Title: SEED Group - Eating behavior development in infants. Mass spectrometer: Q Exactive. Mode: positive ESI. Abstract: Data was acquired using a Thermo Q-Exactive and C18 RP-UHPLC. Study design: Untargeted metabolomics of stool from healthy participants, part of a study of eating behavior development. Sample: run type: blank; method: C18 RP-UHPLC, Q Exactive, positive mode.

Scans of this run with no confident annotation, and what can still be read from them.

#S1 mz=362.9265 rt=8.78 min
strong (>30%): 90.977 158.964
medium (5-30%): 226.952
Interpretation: Likely salt cluster ion: C5H5O10Na6+.

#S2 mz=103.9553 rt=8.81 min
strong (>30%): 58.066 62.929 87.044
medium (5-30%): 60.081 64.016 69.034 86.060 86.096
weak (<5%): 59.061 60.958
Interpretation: No formula scored well. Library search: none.

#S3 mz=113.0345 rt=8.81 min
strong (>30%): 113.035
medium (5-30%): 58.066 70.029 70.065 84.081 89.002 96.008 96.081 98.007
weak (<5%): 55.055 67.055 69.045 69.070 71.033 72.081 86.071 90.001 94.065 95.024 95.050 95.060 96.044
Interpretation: [M+H]+ of C4H4N2O2; best candidate, uncertain: Uracil, O=c1cc[nH]c(=O)[nH]1.

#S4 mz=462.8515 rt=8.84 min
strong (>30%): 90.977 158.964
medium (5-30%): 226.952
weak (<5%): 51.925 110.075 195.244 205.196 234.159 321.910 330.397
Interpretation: Likely salt cluster ion: C4H8O10Cl2Na6K+.

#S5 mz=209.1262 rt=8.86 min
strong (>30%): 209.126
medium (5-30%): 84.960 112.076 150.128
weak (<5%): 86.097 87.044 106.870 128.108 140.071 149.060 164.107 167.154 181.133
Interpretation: Composition C9H18N2NaO2+; not identified further. This ion alone may not settle the call.

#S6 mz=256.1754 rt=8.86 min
strong (>30%): 89.060 [C4H9O2+] 133.086 [C6H13O3+] 239.149 [C10H23O6+ loss of NH3]
weak (<5%): 80.948 109.139 117.049 151.097 177.112 [C8H17O4+ loss of C2H9NO2] 235.229 240.153
Interpretation: Likely pentaethylene glycol, OCCOCCOCCOCCOCCO or a close isomer (C10H22O6, [M+NH4]+). Likely class: Organooxygen compounds.
Candidates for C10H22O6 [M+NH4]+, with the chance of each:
pentaethylene glycol, OCCOCCOCCOCCOCCO: 45%
something else: 55%

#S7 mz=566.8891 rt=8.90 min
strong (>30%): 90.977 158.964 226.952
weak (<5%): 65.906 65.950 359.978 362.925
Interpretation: Likely inorganic or metal-containing ion.

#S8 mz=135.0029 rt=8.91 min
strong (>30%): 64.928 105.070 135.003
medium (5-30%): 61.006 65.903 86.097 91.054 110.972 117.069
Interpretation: Likely inorganic or metal-containing ion. A better scan would help confirm this.

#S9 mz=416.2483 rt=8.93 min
strong (>30%): 73.029 [C3H5O2+] 89.060 [C4H9O2+] 133.086 [C6H13O3+]
medium (5-30%): 50.986 79.985 177.113 [C8H17O4+] 223.955 260.986 357.321 371.227 [C16H35O9+ loss of CH3NO]
Interpretation: Ion C17H38NO10+, likely [M+NH4]+ of C17H34O10; structure open. Likely class: Carboxylic acids and derivatives.
Candidates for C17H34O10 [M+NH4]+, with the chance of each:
O=COCCOCCOCCOCCOCCOCCOCCOCCO (in silico): 21%
something else: 79%

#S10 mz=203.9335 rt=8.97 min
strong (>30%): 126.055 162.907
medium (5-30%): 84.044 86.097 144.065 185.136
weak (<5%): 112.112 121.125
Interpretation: No formula scored well. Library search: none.

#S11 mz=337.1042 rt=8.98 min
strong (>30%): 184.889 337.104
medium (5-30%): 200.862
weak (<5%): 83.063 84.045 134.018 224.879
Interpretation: Composition C18H18NaO5+; not identified further. This ion alone may not settle the call.

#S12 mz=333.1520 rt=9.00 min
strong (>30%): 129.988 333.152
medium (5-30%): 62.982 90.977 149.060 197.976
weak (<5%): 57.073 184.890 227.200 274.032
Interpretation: Best ion formula, uncertain: C18H22NO5+. The selected precursor is its M+1 isotope peak.

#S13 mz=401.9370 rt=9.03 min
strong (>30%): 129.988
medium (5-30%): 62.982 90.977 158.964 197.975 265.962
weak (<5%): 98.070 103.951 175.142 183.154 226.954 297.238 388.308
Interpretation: Likely inorganic or metal-containing ion.

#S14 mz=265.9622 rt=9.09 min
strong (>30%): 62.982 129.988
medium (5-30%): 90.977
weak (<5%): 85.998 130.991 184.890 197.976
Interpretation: Likely inorganic or metal-containing ion.

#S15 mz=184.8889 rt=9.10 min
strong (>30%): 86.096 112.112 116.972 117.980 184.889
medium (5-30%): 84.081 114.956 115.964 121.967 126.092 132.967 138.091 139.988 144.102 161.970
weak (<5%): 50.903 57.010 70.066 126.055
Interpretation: Likely inorganic or metal-containing ion. A better scan would help confirm this.

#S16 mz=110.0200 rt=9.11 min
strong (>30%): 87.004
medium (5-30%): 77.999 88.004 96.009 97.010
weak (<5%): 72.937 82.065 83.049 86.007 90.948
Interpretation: Likely magnesium adduct ion: MgC2H4N3O+. A better scan would help confirm this.

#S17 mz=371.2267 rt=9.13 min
strong (>30%): 89.060 [C4H9O2+ (piece *CCOCCO)] 133.086 [C6H13O3+ (piece *CCOCCOCCO)] 184.889
medium (5-30%): 73.029 [C3H5O2+] 90.977 91.021 141.923 177.112 [C8H17O4+ (piece *CCOCCOCCOCCO)] 284.869 327.201 [C14H31O8+ loss of C2H4O]
weak (<5%): 71.064
Interpretation: [M+H]+ of C16H34O9, probably Octaethylene glycol, OCCOCCOCCOCCOCCOCCOCCOCCO. Likely class: Organooxygen compounds.
Candidates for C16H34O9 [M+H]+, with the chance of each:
Octaethylene glycol, OCCOCCOCCOCCOCCOCCOCCOCCO: 87%
something else: 13%

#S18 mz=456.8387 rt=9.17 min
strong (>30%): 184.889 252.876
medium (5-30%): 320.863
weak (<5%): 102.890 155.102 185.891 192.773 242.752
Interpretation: Likely inorganic or metal-containing ion.

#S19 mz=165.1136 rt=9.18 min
strong (>30%): 107.060 [C6H7N2+ loss of C2H6N2] 120.081 121.065 124.087 [C6H10N3+ loss of C2H3N] 148.087 [C8H10N3+ loss of NH3] 165.113 [precursor]
medium (5-30%): 83.060 [C4H7N2+ loss of C4H6N2]
weak (<5%): 56.020 84.044 95.049 122.068 131.049 148.112
Interpretation: Composition C8H13N4+; not identified further.

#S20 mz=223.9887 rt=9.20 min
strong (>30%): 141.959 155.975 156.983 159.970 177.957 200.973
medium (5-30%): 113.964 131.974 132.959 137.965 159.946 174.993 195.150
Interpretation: Likely inorganic or metal-containing ion.

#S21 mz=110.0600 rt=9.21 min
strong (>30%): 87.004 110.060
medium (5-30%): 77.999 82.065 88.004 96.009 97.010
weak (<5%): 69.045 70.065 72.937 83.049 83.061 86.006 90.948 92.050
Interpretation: Composition C6H8NO+; not identified further. A better scan would help confirm this.

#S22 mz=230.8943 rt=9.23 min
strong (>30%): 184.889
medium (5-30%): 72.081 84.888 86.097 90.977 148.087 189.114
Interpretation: Precursor loses CH2O2 to 184.889. No formula scored well. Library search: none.
